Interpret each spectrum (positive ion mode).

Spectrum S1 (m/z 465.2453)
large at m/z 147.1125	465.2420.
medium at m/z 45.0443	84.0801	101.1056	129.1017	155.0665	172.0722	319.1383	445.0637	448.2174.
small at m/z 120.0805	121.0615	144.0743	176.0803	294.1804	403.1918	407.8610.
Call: Precursor loses NH3 to 448.2174. Fragments with one fitting formula: 147.1125 C6H15N2O2+, 120.0805 C8H10N+, 84.0801 C5H10N+. Possible markers: 120.0805 (phenylalanine immonium), 84.0801 (lysine or pipecolate immonium). Formula candidates: C21H33N6O6+ (score 0.21, explains 75%). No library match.

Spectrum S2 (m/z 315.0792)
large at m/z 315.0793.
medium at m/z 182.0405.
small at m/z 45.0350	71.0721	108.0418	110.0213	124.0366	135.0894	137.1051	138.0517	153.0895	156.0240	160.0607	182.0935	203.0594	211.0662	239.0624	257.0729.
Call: [M+Na]+ of C10H16N2O8, probably EDTA, O=C(O)CN(CCN(CC(=O)O)CC(=O)O)CC(=O)O.

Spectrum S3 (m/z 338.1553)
large at m/z 237.0869 [C11H13N2O4+].
medium at m/z 69.0701 [C5H9+]	70.0649 [C4H8N+]	83.0842	97.0637	97.1009 [C7H13+]	114.0525	121.1009 [C9H13+]	159.0764 [C6H11N2O3+]	176.1006	267.0951	281.0322	285.1064 [C12H17N2O6+ loss of 2 H2O + NH3]	296.1489.
small at m/z 60.0547	116.0682	167.1372	188.0971.
Call: C12H24N3O8+; most likely C12H23N3O8 as [M+H]+. No structure assigned. This scan alone may not settle the call. Estimated probability 0.74.

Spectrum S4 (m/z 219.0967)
large at m/z 84.0437 [C4H6NO+].
medium at m/z 41.0400	43.0181 [C2H3O+]	44.0503 [C2H6N+]	57.0676	60.0451 [C2H6NO+]	90.0558 [C3H8NO2+]	102.0547 [C4H8NO2+]	130.0486	156.0633	175.1500	203.1397.
small at m/z 104.8470	128.0718	149.1296	202.0688	203.1699.
Call: Ion formula probably C8H15N2O5+. This spectrum alone may not be enough to confirm it. Estimated probability 0.66.
Structure candidates for C8H14N2O5 [M+H]+, most likely first: CC(NC(=O)CCC(N)C(=O)O)C(=O)O, p=51% | not listed, p=49%

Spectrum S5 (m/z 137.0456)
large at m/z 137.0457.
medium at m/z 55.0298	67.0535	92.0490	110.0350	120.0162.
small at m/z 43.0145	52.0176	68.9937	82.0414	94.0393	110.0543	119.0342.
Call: C5H5N4O+; most likely C5H4N4O as [M+H]+. No structure assigned.

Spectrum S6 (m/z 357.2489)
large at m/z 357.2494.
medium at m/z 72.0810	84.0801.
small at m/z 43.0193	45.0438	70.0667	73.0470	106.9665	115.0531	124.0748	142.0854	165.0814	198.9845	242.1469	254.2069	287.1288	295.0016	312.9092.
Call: Ion formula probably C17H33N4O4+. This spectrum alone may not be enough to confirm it.

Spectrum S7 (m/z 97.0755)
large at m/z 42.0342 [C2H4N+ loss of C3H5N]	56.0495 [C3H6N+ loss of C2H3N]	97.0761 [precursor].
medium at m/z 43.0556	55.0371	70.0648 [C4H8N+ loss of HCN]	79.0527	80.0125.
small at m/z 43.0178	54.0363	68.0491 [C4H6N+ loss of CH3N]	69.0329	69.0434	82.0459	95.0574.
Call: Ion formula probably C5H9N2+. Estimated probability 0.67.

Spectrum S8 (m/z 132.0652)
large at m/z 42.0348 [C2H4N+ loss of C3H6O3]	45.0345	56.0500 [C3H6N+ loss of C2H4O3]	62.9292	74.0598 [C3H8NO+ loss of C2H2O2].
medium at m/z 44.0502 [C2H6N+ loss of C3H4O3]	58.0645 [C3H8N+ loss of C2H2O3]	60.0444 [C2H6NO+ loss of C3H4O2]	103.9552.
small at m/z 42.0587	86.0591	88.0376.
Call: C5H10NO3+; most likely C5H9NO3 as [M+H]+. No structure assigned. This scan alone may not settle the call. Estimated probability 0.87.
Structure candidates for C5H9NO3 [M+H]+, most likely first: 3-(2-hydroxyethyl)-1,3-oxazolidin-5-one, O=C1CN(CCO)CO1, p=15% | 3-(2-hydroxyethyl)-1,3-oxazolidin-4-one, O=C1COCN1CCO, p=4% | not listed, p=81%

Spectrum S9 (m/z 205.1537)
large at m/z 72.0814 [C4H10N+]	100.0752 [C5H10NO+]	130.1216 [C7H16NO+ loss of C2H5NO2].
medium at m/z 45.0571	55.0542 [C4H7+]	56.0495 [C3H6N+]	60.0815 [C3H10N+]	74.0238 [C2H4NO2+]	84.0819	91.0540 [C7H7+]	116.0686	128.0705 [C6H10NO2+ loss of C3H11NO].
small at m/z 71.0478	72.0451 [C3H6NO+]	82.0641 [C5H8N+]	101.8885	130.0443	143.1493.
Call: Ion formula probably C9H21N2O3+. Estimated probability 0.51.

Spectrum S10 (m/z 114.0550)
large at m/z 56.0500 [C3H6N+ loss of C2H2O2].
medium at m/z 44.0507	58.0281 [C2H4NO+ loss of C3H4O].
small at m/z 42.0340	51.9405	58.9414	59.0131 [C2H3O2+ loss of C3H5N]	68.0493	69.0697	86.0615.
Call: C5H8NO2+; most likely C5H7NO2 as [M+H]+. No structure assigned. Estimated probability 0.85.
Structure candidates for C5H7NO2 [M+H]+, most likely first: N-Methylsuccinimide, CN1C(=O)CCC1=O, p=34% | 2-ethylidene-1,3-oxazolidin-4-one, CC=C1NC(=O)CO1, p=3% | not listed, p=63%

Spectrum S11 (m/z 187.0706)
large at m/z 187.0700 [precursor].
medium at m/z 97.0763 [C5H9N2+ loss of C2H2O4].
small at m/z 56.0491 [C3H6N+]	66.0219	74.0965	83.0592	102.0520	131.0822 [C5H11N2O2+ loss of C2O2]	131.1166	131.8418	141.9228	142.0733	159.0700.
Call: Ion formula probably C7H11N2O4+. Class: Carboxylic acids and derivatives. Estimated probability 0.61.

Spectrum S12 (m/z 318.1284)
large at m/z 190.0979 [C10H12N3O+].
medium at m/z 74.0591 [C3H8NO+]	95.0606 [C5H7N2+]	110.0717 [C5H8N3+]	124.0865 [C6H10N3+]	138.0690	156.0773 [C6H10N3O2+]	202.0949	213.0439	220.1046	229.9739	238.1182 [C11H16N3O3+ loss of CH4O4]	270.2793	282.1117	300.0465.
small at m/z 101.0222	109.0633 [C5H7N3+•]	178.0968 [C9H12N3O+].
Call: Ion formula probably C12H20N3O7+. Estimated probability 0.55.

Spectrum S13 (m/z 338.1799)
large at m/z 175.1184 [C6H15N4O2+]	338.1800 [precursor].
medium at m/z 57.0694 [C4H9+]	59.0492 [C3H7O+]	70.0652 [C4H8N+]	71.0858 [C5H11+]	81.0696 [C6H9+]	83.0837	97.0660	97.0984	128.1066 [C7H14NO+]	136.0758 [C8H10NO+]	158.0908	206.0926 [C10H12N3O2+]	237.0861 [C11H13N2O4+]	254.1131 [C11H16N3O4+ loss of C4H8N2]	296.1469 [C13H20N4O4+•]	321.1525.
Call: Ion formula probably C15H24N5O4+. Estimated probability 0.56.
Structure candidates for C15H23N5O4 [M+H]+, most likely first: Kyotorphin, N=C(N)NCCCC(NC(=O)C(N)Cc1ccc(O)cc1)C(=O)O, p=47% | not listed, p=53%

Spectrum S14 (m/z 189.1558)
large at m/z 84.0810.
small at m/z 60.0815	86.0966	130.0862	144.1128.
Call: No formula scored well. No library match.

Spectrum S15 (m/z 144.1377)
large at m/z 43.0184 [C2H3O+]	57.0702 [C4H9+ loss of C4H9NO]	60.0807 [C3H10N+ loss of C5H8O]	67.0544 [C5H7+ loss of C3H11NO]	85.0652 [C5H9O+ loss of C3H9N].
medium at m/z 41.0384 [C3H5+]	98.0954 [C6H12N+ loss of C2H6O].
small at m/z 42.0346 [C2H4N+]	55.0612	59.0720	86.0663.
Call: C8H18NO+; most likely C8H18NO as [M]+. No structure assigned. Estimated probability 0.75.
Structure candidates for C8H18NO [M]+, most likely first: trimethyl(oxolan-2-ylmethyl)azanium, C[N+](C)(C)CC1CCCO1, p=8% | trimethyl(5-oxopentyl)azanium, C[N+](C)(C)CCCCC=O, p=3% | not listed, p=89%

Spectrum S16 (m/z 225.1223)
large at m/z 84.0813 [C5H10N+].
small at m/z 53.0383	56.0496 [C3H6N+]	83.0851 [C6H11+]	135.0756 [C4H11N2O3+ loss of C7H6]	163.1493.
Call: C11H17N2O3+; most likely C11H16N2O3 as [M+H]+. No structure assigned. Estimated probability 0.71.

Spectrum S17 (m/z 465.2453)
large at m/z 465.2455 [precursor].
medium at m/z 120.0797 [C8H10N+]	147.1124 [C6H15N2O2+]	294.1783	351.2017 [C17H27N4O4+]	448.2152.
small at m/z 45.0455	57.0691 [C4H9+]	129.1003	172.0688	173.0729	257.0875 [C9H13N4O5+]	291.0945 [C12H13N5O4+•]	291.1424	319.1390 [C15H19N4O4+]	320.1375 [C19H18N3O2+]	447.2303	449.2274 [C21H31N5O6+•].
Call: Ion formula probably C21H33N6O6+. Estimated probability 0.58.

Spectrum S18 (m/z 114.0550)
large at m/z 56.0497 [C3H6N+ loss of C2H2O2].
medium at m/z 86.0594 [C4H8NO+ loss of CO].
small at m/z 41.0387 [C3H5+ loss of C2H3NO2]	44.0499 [C2H6N+ loss of C3H2O2]	59.0127 [C2H3O2+ loss of C3H5N]	73.9313.
Call: C5H8NO2+; most likely C5H7NO2 as [M+H]+. No structure assigned. Estimated probability 0.85.
Structure candidates for C5H7NO2 [M+H]+, most likely first: N-Methylsuccinimide, CN1C(=O)CCC1=O, p=34% | 2-ethylidene-1,3-oxazolidin-4-one, CC=C1NC(=O)CO1, p=3% | not listed, p=63%

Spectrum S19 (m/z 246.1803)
large at m/z 58.0663	100.0749 [C5H10NO+]	117.1017 [C5H13N2O+].
medium at m/z 85.0994	106.0861 [C4H12NO2+]	151.0853	246.1811 [precursor].
small at m/z 67.0407	99.0912 [C5H11N2+]	118.0860 [C5H12NO2+]	143.1145	165.1107	169.0931	170.0790	199.9837	224.0985	228.0811	228.9786.
Call: Ion formula probably C11H24N3O3+. This scan alone may not settle the call. Estimated probability 0.81.

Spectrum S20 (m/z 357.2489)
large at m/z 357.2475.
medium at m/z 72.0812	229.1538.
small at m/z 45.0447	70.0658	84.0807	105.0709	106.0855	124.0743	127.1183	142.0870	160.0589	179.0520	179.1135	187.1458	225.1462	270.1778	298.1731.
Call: Fragments with one fitting formula: 142.0870 C7H12NO2+, 106.0855 C4H12NO2+, 84.0807 C5H10N+, 72.0812 C4H10N+, 70.0658 C4H8N+. Possible markers: 84.0807 (lysine or pipecolate immonium), 70.0658 (proline immonium). Formula candidates: C17H33N4O4+ (score 0.17, explains 70%). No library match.

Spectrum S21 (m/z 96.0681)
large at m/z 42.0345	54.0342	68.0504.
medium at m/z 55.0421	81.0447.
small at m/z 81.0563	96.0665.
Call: Fragments with one fitting formula: 81.0447 C4H5N2+, 68.0504 C4H6N+, 54.0342 C3H4N+, 42.0345 C2H4N+. No formula scored well. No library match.

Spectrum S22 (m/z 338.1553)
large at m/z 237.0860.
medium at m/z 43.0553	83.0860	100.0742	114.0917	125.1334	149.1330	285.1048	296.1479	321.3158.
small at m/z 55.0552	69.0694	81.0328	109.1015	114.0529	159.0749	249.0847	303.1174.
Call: Precursor loses H2O + NH3 to 303.1174. Fragments with one fitting formula: 149.1330 C11H17+, 114.0917 C6H12NO+, 109.1015 C8H13+, 83.0860 C6H11+, 69.0694 C5H9+, 55.0552 C4H7+. No formula scored well. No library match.

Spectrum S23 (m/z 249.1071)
large at m/z 43.0181 [C2H3O+]	116.0709 [C5H10NO2+]	160.0608 [C6H10NO4+ loss of C3H7NO2].
medium at m/z 70.0649 [C4H8N+]	74.0591 [C3H8NO+]	84.0424	88.0760 [C4H10NO+]	105.0711	132.0629	148.0843.
small at m/z 44.0503	56.0490 [C3H6N+]	111.1148	116.1044	130.0477	136.1115.
Call: [M+H]+ of C9H16N2O6; best candidate, uncertain: 2-[2-[bis(carboxymethyl)amino]ethyl-methylamino]acetic acid, CN(CCN(CC(=O)O)CC(=O)O)CC(=O)O. Class: Carboxylic acids and derivatives. Estimated probability 0.66.
Structure candidates for C9H16N2O6 [M+H]+, most likely first: 2-[2-[bis(carboxymethyl)amino]ethyl-methylamino]acetic acid, CN(CCN(CC(=O)O)CC(=O)O)CC(=O)O, p=66% | not listed, p=34%

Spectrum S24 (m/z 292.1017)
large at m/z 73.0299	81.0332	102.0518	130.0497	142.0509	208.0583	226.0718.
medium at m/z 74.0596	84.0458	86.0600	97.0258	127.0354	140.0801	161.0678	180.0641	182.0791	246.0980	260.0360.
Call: Ion formula C11H18NO8+; adduct and structure open.

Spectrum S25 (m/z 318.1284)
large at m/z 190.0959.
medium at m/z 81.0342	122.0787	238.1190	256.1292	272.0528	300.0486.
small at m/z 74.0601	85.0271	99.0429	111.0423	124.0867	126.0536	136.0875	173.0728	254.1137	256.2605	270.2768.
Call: Fragments with one fitting formula: 81.0342 C5H5O+, 74.0601 C3H8NO+. No formula scored well. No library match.

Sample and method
Sample origin: Homo sapiens
Acquired on: 6545 Q-TOF LC/MS
Data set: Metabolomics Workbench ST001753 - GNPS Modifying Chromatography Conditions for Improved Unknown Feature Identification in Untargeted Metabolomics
Keywords: GNPS
